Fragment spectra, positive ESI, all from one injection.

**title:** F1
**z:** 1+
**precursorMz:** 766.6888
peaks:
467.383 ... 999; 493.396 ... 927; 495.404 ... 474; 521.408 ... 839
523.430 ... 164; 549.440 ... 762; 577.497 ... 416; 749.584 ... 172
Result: Ion formula probably C47H92NO6+. A better scan would help confirm this. Some main peaks are unassigned, so the spectrum may be mixed. Eluted at 26.3 min.

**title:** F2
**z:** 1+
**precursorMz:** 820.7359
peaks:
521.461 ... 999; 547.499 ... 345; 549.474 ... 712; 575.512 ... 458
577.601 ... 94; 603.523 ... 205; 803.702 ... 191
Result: Ion formula probably C51H98NO6+. Eluted at 26.9 min.

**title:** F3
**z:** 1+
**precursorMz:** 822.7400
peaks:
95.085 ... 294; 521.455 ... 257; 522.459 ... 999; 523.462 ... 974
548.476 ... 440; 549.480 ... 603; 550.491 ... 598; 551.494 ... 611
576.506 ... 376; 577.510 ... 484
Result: Ion formula probably C51H98NO6+. The selected precursor is its M+2 isotope peak. Eluted at 26.9 min.

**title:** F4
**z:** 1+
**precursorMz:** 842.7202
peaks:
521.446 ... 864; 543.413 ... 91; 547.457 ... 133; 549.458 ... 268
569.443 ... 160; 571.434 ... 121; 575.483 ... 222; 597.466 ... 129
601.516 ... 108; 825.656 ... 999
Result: Ion formula probably C53H96NO6+. Some main peaks are unassigned, so the spectrum may be mixed. Eluted at 26.3 min.

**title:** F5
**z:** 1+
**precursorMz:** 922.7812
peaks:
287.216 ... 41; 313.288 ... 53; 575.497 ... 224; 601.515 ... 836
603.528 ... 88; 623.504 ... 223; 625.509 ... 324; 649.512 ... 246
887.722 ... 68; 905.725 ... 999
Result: Ion formula C59H104NO6+; adduct and structure open. Eluted at 27.0 min.

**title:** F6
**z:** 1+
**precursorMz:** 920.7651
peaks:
311.213 ... 57; 313.257 ... 45; 573.489 ... 47 [C37H65O4+]; 575.452 ... 999 [C35H61NO5+•]
599.459 ... 120; 623.479 ... 125; 647.468 ... 188; 903.676 ... 367
Result: Ion formula probably C59H102NO6+. Confidence 0.83. Eluted at 26.7 min.

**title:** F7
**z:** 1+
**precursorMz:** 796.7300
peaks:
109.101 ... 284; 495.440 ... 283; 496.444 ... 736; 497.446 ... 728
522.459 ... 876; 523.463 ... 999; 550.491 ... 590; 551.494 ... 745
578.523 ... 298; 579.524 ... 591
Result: Ion formula probably C49H96NO6+. The selected precursor is its M+2 isotope peak. Eluted at 27.0 min.

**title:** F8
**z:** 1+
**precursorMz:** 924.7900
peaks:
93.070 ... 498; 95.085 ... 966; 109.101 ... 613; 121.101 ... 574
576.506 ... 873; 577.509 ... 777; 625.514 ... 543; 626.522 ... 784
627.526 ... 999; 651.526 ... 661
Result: Ion formula C59H104NO6+; adduct and structure open. Likely class: Glycerolipids. The selected precursor is its M+2 isotope peak. Confidence 0.96. Eluted at 26.8 min.

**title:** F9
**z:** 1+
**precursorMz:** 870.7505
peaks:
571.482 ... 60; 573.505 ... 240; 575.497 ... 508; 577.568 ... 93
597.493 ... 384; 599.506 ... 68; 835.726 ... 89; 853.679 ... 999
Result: Ion formula C55H100NO6+; adduct and structure open. Some main peaks are unassigned, so the spectrum may be mixed. Eluted at 26.8 min.

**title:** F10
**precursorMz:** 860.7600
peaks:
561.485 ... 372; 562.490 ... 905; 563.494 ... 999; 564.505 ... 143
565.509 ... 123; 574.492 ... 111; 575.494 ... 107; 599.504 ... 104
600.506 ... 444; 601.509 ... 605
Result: Ion formula probably C54H100NO6+. The selected precursor is its M+2 isotope peak. Eluted at 26.8 min.

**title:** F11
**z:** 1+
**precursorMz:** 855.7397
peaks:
313.304 ... 45; 525.480 ... 100; 543.482 ... 73; 573.489 ... 62 [C37H65O4+]
599.526 ... 999 [C36H71O6+]; 600.459 ... 95; 601.469 ... 42; 743.622 ... 49
757.622 ... 45; 837.715 ... 248
Result: Ion C55H99O6+, likely [M+H]+ of C55H98O6; structure open. Likely class: Glycerolipids. Confidence 0.76. Eluted at 27.1 min.

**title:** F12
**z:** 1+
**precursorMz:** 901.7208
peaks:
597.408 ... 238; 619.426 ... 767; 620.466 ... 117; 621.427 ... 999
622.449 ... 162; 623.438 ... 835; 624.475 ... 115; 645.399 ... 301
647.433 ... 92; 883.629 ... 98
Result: Ion formula C57H98NaO6+; adduct and structure open. A better scan would help confirm this. Eluted at 26.8 min.

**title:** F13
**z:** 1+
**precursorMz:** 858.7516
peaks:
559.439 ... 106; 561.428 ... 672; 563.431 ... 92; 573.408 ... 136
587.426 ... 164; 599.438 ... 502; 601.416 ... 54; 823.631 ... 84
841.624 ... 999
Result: Ion formula C54H100NO6+; adduct and structure open. A better scan would help confirm this. Some main peaks are unassigned, so the spectrum may be mixed. Eluted at 26.8 min.

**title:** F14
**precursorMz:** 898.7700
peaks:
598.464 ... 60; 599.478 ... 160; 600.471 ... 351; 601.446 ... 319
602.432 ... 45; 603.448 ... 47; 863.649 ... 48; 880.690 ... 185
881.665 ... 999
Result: Ion formula probably C57H102NO6+. The selected precursor is its M+2 isotope peak. Eluted at 26.6 min.

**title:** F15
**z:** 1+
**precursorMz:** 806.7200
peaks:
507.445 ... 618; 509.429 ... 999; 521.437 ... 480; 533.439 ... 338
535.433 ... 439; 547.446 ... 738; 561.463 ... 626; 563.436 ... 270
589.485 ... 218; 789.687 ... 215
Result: Ion formula probably C50H96NO6+. Some main peaks are unassigned, so the spectrum may be mixed. Eluted at 26.7 min.

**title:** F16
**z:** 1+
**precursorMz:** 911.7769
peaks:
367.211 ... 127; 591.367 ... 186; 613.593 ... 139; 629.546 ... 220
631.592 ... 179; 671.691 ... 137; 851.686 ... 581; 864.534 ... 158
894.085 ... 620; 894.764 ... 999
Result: Ion formula probably C57H103N2O6+. Another ion of the same compound would help confirm this. Eluted at 26.6 min.

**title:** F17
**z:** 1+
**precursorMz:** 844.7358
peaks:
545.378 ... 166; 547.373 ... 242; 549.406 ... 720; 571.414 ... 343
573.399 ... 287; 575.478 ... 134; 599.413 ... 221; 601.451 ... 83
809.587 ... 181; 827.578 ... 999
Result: Ion formula probably C53H98NO6+. Some main peaks are unassigned, so the spectrum may be mixed. Eluted at 26.7 min.

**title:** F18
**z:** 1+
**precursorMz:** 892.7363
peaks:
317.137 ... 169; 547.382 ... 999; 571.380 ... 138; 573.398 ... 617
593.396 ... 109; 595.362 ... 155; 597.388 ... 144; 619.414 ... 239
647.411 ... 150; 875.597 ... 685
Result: Ion formula probably C57H98NO6+. Eluted at 26.1 min.

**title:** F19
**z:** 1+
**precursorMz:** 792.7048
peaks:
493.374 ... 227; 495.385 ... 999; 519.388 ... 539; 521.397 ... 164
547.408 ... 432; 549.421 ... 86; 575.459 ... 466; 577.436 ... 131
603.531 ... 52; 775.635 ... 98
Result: Ion formula probably C49H94NO6+. Some main peaks are unassigned, so the spectrum may be mixed. Eluted at 26.5 min.

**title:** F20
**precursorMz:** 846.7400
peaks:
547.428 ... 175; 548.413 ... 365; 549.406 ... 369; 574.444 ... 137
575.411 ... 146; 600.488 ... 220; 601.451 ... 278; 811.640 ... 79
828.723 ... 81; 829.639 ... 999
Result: Ion formula probably C53H98NO6+. The selected precursor is its M+2 isotope peak. Eluted at 26.5 min.

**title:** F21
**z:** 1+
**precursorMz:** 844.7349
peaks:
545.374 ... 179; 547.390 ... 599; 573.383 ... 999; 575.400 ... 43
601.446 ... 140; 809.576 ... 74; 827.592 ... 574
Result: Ion formula probably C53H98NO6+. Some main peaks are unassigned, so the spectrum may be mixed. Eluted at 26.4 min.

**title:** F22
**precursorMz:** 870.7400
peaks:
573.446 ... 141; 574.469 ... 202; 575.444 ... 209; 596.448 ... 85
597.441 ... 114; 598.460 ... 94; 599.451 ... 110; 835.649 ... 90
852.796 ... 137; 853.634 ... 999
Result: Ion formula probably C55H98NO6+. The selected precursor is its M+2 isotope peak. Eluted at 26.3 min.

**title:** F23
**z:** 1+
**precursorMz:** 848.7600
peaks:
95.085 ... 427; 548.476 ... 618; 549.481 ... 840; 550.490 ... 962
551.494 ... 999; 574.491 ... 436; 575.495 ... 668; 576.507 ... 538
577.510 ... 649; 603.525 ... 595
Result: Ion formula probably C53H100NO6+. The selected precursor is its M+2 isotope peak. Eluted at 27.0 min.

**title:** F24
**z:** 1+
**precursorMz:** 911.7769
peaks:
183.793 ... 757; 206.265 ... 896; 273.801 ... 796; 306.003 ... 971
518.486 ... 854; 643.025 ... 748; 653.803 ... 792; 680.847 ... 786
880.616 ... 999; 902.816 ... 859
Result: Ion formula probably C57H103N2O6+. Another ion of the same compound would help confirm this. Eluted at 26.6 min.

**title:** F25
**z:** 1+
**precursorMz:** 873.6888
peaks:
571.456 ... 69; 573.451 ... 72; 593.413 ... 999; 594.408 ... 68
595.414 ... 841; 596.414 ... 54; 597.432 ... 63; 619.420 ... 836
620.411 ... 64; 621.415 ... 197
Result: Ion formula probably C55H94NaO6+. A better scan would help confirm this. Eluted at 26.1 min.

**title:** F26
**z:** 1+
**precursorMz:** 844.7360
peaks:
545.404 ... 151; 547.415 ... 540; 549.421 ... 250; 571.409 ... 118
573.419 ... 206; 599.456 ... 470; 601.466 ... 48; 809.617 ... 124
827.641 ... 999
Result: Ion formula probably C53H98NO6+. Some main peaks are unassigned, so the spectrum may be mixed. Eluted at 26.6 min.

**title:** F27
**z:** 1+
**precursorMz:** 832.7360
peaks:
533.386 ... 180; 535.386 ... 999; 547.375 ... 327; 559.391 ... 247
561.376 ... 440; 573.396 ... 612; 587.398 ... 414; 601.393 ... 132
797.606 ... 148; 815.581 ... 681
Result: Ion formula probably C52H98NO6+. Some main peaks are unassigned, so the spectrum may be mixed. Eluted at 26.7 min.

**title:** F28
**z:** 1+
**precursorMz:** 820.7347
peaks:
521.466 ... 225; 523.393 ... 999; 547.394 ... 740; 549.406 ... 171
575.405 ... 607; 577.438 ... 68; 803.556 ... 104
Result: Ion formula probably C51H98NO6+. A better scan would help confirm this. Some main peaks are unassigned, so the spectrum may be mixed. Eluted at 27.1 min.

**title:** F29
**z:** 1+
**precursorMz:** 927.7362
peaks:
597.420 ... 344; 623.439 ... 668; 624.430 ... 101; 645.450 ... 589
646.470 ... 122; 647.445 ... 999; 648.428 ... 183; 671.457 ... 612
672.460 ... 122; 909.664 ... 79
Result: Ion formula C59H100NaO6+; adduct and structure open. A better scan would help confirm this. Eluted at 26.9 min.

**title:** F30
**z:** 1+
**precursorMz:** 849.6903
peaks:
547.472 ... 141 [C35H63O4+]; 548.476 ... 23; 569.453 ... 159; 570.457 ... 27
571.470 ... 27; 573.488 ... 26 [C37H65O4+]; 595.469 ... 34; 599.503 ... 72 [C39H67O4+]
621.485 ... 101 [C39H66NaO4+]; 849.694 ... 999 [C53H94NaO6+ (precursor)]
Result: Ion formula probably C53H94NaO6+. Eluted at 26.5 min.

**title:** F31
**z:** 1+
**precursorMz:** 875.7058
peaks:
573.431 ... 88; 593.394 ... 166; 595.392 ... 999 [C35H56NaO6+]; 596.372 ... 47
597.426 ... 160; 599.467 ... 59 [C38H63O5+]; 621.410 ... 742 [C37H58NaO6+]; 857.573 ... 41
Result: Ion formula probably C55H96NaO6+. Eluted at 26.6 min.

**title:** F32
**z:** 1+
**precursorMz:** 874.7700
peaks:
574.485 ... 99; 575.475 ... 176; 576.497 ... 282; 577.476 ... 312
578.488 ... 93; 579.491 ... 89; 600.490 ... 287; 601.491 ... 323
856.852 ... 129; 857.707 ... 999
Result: Ion formula probably C55H102NO6+. The selected precursor is its M+2 isotope peak. Eluted at 27.1 min.

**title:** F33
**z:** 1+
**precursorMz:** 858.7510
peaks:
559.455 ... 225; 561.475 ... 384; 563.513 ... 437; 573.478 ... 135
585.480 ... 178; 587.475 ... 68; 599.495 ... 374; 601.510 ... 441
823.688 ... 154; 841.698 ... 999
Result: Ion formula C54H100NO6+; adduct and structure open. Eluted at 26.9 min.

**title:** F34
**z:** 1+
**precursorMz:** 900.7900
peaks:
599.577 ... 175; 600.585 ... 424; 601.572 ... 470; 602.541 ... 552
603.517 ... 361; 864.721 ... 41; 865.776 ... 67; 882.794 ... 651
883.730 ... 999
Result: Ion formula C57H104NO6+; adduct and structure open. The selected precursor is its M+2 isotope peak. Eluted at 27.0 min.

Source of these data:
Organism or sample type: Homo sapiens
MS platform: LTQ Velos ETD
Run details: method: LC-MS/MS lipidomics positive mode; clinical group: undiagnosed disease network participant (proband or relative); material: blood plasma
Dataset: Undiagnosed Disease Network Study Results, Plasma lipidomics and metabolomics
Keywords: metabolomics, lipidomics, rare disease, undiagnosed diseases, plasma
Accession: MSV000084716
